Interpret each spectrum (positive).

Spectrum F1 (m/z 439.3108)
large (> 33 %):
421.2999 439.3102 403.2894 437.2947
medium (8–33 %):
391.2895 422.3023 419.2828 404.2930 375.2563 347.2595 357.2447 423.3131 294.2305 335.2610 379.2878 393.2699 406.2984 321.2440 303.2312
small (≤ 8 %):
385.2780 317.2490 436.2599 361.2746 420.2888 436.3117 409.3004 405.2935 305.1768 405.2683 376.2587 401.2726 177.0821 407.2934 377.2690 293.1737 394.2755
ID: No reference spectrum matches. Formula candidates: C23H43N4O2S+, score 0.10. Losses from the precursor: H2O to 421.2999, 2 H2O to 403.2894. Retention time: 3.9 min.

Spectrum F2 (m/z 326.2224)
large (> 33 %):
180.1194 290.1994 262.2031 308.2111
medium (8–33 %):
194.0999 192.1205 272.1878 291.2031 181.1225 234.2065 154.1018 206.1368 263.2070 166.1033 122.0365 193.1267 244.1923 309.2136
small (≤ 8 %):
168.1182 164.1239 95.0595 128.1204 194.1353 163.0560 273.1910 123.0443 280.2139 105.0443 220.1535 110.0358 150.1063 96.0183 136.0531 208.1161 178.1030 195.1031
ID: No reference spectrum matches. No confident formula. Losses from the precursor: H2O to 308.2111, 2 H2O to 290.1994. By mass alone: 95.0595 C5H7N2+. Retention time: 3.9 min.

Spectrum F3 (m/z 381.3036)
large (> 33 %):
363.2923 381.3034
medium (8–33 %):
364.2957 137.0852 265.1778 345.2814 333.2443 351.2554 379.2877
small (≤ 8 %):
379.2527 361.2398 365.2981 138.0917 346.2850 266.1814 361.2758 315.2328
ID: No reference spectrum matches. No confident formula. Losses from the precursor: H2O to 363.2923, 2 H2O to 345.2814. Retention time: 4.0 min.

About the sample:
Organism listed for the study: Several mushrooms species
Instrument: impact HD
Run details: material: mushroom fruiting body tissue; setting: wild collected, mushroom festival, rural; extract: methanol
Data set: Mount Pisgah Mushrooms 2019 Samples
Keywords: Mushrooms, Mount Pisgah
